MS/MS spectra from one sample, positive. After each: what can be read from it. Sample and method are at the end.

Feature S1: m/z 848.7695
mz[575.5412]=100 <C38H71O3+>, mz[551.5172]=80, mz[549.5481]=50, mz[603.5394]=26, mz[831.7734]=14,
mz[577.5007]=11, mz[547.5084]=6 <C36H67O3+>, mz[576.1682]=2, mz[813.8036]=2
ID: Composition C53H102NO6+; not identified further. A better scan would help confirm this. Observed at 27.8 min.

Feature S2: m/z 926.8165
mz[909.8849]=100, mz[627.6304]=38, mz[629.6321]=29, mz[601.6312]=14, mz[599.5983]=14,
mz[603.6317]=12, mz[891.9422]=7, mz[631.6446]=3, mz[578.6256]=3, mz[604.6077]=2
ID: Composition C59H108NO6+; not identified further. A better scan would help confirm this. Observed at 27.8 min.

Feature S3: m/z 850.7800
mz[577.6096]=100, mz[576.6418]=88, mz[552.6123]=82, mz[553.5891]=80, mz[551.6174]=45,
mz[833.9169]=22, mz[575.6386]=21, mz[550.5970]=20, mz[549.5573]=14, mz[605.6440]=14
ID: Best ion formula, uncertain: C53H102NO6+. The selected precursor is its M+2 isotope peak. Observed at 27.9 min.

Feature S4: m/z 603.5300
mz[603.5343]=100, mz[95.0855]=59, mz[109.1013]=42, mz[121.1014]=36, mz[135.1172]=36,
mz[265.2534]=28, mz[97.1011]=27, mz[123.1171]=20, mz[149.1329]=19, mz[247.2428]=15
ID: Small ions: 149.1329 C11H17+, 135.1172 C10H15+, 123.1171 C9H15+, 121.1014 C9H13+, 109.1013 C8H13+, 97.1011 C7H13+, 95.0855 C7H11+. No formula scored well. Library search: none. Observed at 27.9 min.

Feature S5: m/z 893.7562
mz[893.7596]=100 <C56H102NaO6+ precursor>, mz[264.2692]=18, mz[611.5025]=12, mz[589.5214]=10 <C38H69O4+>, mz[623.5031]=10 <C39H68NaO4+>,
mz[591.5369]=8 <C38H71O4+>, mz[613.5178]=8, mz[601.5208]=7 <C39H69O4+>, mz[612.5060]=4, mz[624.5056]=4
ID: Composition C56H102NaO6+; not identified further. Class: Glycerolipids. Observed at 28.0 min.

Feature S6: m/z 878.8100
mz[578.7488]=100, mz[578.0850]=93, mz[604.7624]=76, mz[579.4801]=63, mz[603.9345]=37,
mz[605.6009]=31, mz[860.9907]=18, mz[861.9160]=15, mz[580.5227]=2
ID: Best ion formula, uncertain: C55H106NO6+. The selected precursor is its M+2 isotope peak. Observed at 28.1 min.

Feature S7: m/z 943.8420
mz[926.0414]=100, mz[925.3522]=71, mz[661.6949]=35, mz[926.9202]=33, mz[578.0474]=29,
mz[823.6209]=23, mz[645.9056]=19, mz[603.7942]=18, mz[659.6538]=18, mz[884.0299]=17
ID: Best ion formula, uncertain: C59H111N2O6+. This ion alone may not settle the call. Observed at 28.2 min.

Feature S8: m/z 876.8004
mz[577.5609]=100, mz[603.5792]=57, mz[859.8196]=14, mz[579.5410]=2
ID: Composition C55H106NO6+; not identified further. A better scan would help confirm this. Observed at 28.2 min.

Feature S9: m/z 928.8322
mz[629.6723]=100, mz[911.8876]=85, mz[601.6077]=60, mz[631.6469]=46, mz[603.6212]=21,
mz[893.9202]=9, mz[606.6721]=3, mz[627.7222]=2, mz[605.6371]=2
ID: Best ion formula, uncertain: C59H110NO6+. A better scan would help confirm this. Observed at 28.2 min.

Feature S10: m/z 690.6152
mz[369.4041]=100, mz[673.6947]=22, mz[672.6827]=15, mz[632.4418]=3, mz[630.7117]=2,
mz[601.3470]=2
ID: Best ion formula, uncertain: C47H80NO2+. A better scan would help confirm this. Some main peaks are unassigned, so the spectrum may be mixed. Observed at 28.3 min.

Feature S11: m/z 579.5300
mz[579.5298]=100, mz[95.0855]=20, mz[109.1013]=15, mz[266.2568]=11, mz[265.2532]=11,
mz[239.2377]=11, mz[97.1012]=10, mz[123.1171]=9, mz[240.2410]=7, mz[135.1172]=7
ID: Small ions: 135.1172 C10H15+, 123.1171 C9H15+, 109.1013 C8H13+, 97.1012 C7H13+, 95.0855 C7H11+. No formula scored well. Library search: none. Observed at 28.3 min.

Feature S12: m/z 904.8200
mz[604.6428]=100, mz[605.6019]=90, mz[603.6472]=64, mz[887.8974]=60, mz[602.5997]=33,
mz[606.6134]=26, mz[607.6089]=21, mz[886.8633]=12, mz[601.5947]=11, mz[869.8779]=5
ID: Best ion formula, uncertain: C57H108NO6+. The selected precursor is its M+2 isotope peak. Observed at 28.3 min.

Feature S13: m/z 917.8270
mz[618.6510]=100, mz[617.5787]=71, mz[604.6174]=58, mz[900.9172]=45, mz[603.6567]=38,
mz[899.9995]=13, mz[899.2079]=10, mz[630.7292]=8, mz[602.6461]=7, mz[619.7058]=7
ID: Best ion formula, uncertain: C57H109N2O6+. This ion alone may not settle the call. Observed at 28.4 min.

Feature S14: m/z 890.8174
mz[591.6317]=100, mz[603.6306]=59, mz[873.8745]=17, mz[617.6218]=17 <C42H81O2+>, mz[577.6689]=13,
mz[592.4253]=10, mz[604.4859]=5, mz[589.9727]=3, mz[605.5458]=3
ID: Composition C56H108NO6+; not identified further. Class: Glycerolipids. A better scan would help confirm this. Observed at 28.4 min.

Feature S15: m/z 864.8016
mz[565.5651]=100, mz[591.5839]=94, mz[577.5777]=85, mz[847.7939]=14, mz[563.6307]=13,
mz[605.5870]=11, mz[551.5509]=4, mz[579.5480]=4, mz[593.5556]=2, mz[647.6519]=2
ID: Best ion formula, uncertain: C54H106NO6+. Observed at 28.5 min.

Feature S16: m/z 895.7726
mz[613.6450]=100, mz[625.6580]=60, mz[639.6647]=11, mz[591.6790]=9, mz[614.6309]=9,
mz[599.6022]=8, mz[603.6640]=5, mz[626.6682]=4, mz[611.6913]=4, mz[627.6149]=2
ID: Composition C56H104NaO6+; not identified further. A better scan would help confirm this. Observed at 28.5 min.

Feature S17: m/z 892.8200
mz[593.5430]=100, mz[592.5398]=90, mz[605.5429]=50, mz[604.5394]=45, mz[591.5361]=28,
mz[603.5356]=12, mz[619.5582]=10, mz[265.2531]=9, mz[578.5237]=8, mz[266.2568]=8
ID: Composition C56H108NO6+; not identified further. The selected precursor is its M+2 isotope peak. Observed at 28.5 min.

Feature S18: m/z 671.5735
mz[303.2300]=100 <C18H32NaO2+>, mz[671.5755]=89 <C45H76NaO2+ precursor>, mz[369.3524]=15 <C27H45+>, mz[304.2336]=8, mz[147.1172]=5 <C11H15+>,
mz[161.1328]=5 <C12H17+>, mz[135.1171]=3, mz[175.1484]=3, mz[109.1013]=2, mz[149.1329]=2
ID: Tentatively the lipid CE 18:2 (C45H76O2, [M+Na]+). Observed at 28.5 min.

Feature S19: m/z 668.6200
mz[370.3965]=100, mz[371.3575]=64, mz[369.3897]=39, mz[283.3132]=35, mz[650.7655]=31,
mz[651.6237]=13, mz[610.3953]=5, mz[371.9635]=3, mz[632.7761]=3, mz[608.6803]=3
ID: Best ion formula, uncertain: C41H82NO5+. A better scan would help confirm this. Some main peaks are unassigned, so the spectrum may be mixed. Observed at 28.5 min.

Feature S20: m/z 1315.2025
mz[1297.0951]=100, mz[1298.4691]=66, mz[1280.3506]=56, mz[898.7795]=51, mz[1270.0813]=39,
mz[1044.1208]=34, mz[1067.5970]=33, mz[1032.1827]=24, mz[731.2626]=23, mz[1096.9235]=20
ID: Composition C90H156NO4+; not identified further. This ion alone may not settle the call. Observed at 28.5 min.

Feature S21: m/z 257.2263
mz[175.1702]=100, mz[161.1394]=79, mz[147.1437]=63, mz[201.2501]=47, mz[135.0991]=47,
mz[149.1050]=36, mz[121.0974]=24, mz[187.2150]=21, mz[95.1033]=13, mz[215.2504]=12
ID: Composition C19H29+; not identified further. A better scan would help confirm this. Some main peaks are unassigned, so the spectrum may be mixed. Observed at 28.6 min.

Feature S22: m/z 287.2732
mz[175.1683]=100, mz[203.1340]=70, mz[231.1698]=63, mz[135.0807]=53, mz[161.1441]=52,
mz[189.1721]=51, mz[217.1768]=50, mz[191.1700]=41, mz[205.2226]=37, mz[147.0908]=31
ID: Composition C21H35+; not identified further. A better scan would help confirm this. Some main peaks are unassigned, so the spectrum may be mixed. Observed at 28.6 min.

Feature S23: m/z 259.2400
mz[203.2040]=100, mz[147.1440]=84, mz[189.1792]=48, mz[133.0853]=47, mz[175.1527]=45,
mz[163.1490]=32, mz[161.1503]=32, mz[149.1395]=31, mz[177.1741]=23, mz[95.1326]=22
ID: No formula scored well. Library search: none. Observed at 28.6 min.

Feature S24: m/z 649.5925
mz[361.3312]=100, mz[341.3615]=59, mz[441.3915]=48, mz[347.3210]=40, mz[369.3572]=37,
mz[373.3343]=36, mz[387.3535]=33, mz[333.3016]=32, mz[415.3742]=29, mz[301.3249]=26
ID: Best ion formula, uncertain: C45H77O2+. A better scan would help confirm this. Some main peaks are unassigned, so the spectrum may be mixed. Observed at 28.6 min.

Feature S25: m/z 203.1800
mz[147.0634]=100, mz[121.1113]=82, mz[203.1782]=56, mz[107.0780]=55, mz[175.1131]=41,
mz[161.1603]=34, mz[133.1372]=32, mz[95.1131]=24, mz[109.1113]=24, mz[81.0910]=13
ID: Best ion formula, uncertain: C15H23+. A better scan would help confirm this. Some main peaks are unassigned, so the spectrum may be mixed. Observed at 28.6 min.

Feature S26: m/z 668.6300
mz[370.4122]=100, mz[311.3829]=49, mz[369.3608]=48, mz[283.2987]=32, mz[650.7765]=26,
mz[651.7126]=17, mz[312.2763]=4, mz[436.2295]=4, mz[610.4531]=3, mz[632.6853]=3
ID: Best ion formula, uncertain: C45H82NO2+. A better scan would help confirm this. Some main peaks are unassigned, so the spectrum may be mixed. Observed at 28.7 min.

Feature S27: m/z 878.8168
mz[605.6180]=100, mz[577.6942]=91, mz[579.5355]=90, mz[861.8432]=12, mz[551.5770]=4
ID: Best ion formula, uncertain: C55H108NO6+. Observed at 28.7 min.

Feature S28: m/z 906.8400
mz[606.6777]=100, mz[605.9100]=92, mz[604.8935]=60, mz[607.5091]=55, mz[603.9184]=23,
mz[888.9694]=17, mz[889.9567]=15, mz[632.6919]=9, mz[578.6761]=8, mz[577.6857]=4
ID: Best ion formula, uncertain: C57H110NO6+. The selected precursor is its M+2 isotope peak. Observed at 28.7 min.

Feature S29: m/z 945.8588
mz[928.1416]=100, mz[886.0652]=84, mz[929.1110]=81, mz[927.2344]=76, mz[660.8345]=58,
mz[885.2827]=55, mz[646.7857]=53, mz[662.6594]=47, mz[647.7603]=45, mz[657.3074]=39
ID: Best ion formula, uncertain: C59H113N2O6+. This ion alone may not settle the call. Observed at 28.7 min.

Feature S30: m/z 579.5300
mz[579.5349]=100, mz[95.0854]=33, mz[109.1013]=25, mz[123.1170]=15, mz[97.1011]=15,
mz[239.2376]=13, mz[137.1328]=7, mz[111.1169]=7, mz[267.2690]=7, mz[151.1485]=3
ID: Small ions: 151.1485 C11H19+, 137.1328 C10H17+, 123.1170 C9H15+, 111.1169 C8H15+, 109.1013 C8H13+, 97.1011 C7H13+, 95.0854 C7H11+. No formula scored well. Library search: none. Observed at 28.8 min.

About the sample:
Species: Homo sapiens
Mass spectrometer: LTQ Velos ETD
Method: LC-MS/MS lipidomics, positive mode
Material: blood plasma
Data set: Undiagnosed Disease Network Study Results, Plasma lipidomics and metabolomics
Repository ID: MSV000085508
